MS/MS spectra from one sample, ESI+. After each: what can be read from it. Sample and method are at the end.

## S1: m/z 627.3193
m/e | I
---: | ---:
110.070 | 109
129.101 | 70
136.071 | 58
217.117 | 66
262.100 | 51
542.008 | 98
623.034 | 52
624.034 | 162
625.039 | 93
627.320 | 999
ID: No formula scored well. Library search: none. tR 208 s.

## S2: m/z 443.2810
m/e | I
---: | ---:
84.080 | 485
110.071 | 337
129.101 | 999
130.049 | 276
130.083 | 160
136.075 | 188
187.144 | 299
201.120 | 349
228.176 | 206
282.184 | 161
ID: Low-mass fragments fit 84.080 C5H10N+. Possible markers: 84.080 (lysine or pipecolate immonium). No formula scored well. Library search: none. tR 246 s.

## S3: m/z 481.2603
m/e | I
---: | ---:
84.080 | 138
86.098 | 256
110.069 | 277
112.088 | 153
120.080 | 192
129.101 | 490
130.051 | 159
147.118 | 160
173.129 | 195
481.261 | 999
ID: Low-mass fragments fit 86.098 C5H12N+, 84.080 C5H10N+. Possible markers: 86.098 (leucine or isoleucine immonium), 84.080 (lysine or pipecolate immonium). No formula scored well. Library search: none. tR 238 s.

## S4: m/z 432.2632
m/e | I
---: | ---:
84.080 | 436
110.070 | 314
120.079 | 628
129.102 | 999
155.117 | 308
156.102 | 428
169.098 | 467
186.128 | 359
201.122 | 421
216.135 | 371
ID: Low-mass fragments fit 84.080 C5H10N+. Possible markers: 84.080 (lysine or pipecolate immonium). No formula scored well. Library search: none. tR 229 s.

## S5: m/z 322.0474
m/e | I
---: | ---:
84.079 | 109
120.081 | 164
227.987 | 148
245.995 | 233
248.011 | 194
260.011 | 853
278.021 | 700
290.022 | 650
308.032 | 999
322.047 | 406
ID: Precursor loses CH4O to 290.022. Low-mass fragments fit 84.079 C5H10N+. Formula candidates: C14H13NO6P+ (83% of fragment height). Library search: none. tR 244 s.

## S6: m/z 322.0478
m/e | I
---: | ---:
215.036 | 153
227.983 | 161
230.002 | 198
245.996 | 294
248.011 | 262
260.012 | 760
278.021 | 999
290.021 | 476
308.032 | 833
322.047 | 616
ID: Precursor loses CH4O to 290.021. Formula candidates: C13H12N3O5S+ (91% of fragment height). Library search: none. tR 112 s.

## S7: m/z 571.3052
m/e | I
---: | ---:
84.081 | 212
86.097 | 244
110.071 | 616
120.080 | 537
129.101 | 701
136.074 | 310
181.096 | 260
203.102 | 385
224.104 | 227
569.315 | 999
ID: Ion formula probably C28H44N4NaO7+. Another ion of the same compound would help confirm this. tR 236 s.
Fragment ions: 84.081 = C5H10N+; 86.097 = C5H12N+; 110.071 = C5H8N3+; 129.101 = C6H13N2O+

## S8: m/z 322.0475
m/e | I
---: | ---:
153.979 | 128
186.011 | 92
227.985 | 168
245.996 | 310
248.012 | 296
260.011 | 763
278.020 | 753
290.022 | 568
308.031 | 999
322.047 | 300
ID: Precursor loses CH4O to 290.022. Formula candidates: C13H12N3O5S+ (88% of fragment height). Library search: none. tR 146 s.

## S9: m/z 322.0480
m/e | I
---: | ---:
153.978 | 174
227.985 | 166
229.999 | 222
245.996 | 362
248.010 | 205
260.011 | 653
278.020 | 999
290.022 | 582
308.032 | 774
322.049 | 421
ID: Precursor loses CH4O to 290.022. Formula candidates: C13H12N3O5S+ (93% of fragment height). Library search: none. tR 176 s.

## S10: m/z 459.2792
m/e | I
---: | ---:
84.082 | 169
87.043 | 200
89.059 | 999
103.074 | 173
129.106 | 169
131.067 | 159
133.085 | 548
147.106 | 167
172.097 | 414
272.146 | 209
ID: Low-mass fragments fit 89.059 C4H9O2+, 87.043 C4H7O2+, 84.082 C5H10N+. Possible markers: 89.059 (polyethylene glycol unit), 84.082 (lysine or pipecolate immonium). No formula scored well. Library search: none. tR 191 s.

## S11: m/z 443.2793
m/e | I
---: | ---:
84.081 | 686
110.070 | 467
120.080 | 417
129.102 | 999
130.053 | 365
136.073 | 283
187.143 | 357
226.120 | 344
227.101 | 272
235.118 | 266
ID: Low-mass fragments fit 84.081 C5H10N+. Possible markers: 84.081 (lysine or pipecolate immonium). No formula scored well. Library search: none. tR 238 s.

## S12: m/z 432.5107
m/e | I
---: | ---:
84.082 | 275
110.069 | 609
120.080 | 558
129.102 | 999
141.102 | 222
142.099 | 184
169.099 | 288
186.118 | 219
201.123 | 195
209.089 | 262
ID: Low-mass fragments fit 84.082 C5H10N+. Possible markers: 84.082 (lysine or pipecolate immonium). No formula scored well. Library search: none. tR 218 s.

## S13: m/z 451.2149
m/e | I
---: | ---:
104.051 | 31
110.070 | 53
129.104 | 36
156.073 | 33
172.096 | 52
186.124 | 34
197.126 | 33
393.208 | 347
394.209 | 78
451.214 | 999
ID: No formula scored well. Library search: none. tR 187 s.

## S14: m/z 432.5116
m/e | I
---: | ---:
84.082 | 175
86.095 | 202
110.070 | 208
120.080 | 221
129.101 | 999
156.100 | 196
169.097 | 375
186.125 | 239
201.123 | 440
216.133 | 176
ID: Low-mass fragments fit 86.095 C5H12N+, 84.082 C5H10N+. Possible markers: 86.095 (leucine or isoleucine immonium), 84.082 (lysine or pipecolate immonium). No formula scored well. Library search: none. tR 240 s.

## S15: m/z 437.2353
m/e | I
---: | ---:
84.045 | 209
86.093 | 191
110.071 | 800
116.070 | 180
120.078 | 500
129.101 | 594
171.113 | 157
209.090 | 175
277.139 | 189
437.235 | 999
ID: Low-mass fragments fit 116.070 C5H10NO2+. No formula scored well. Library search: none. tR 249 s.

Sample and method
MS platform: maXis
Run type: blank
Data set: Cave Bacteria Metabolic Profiling
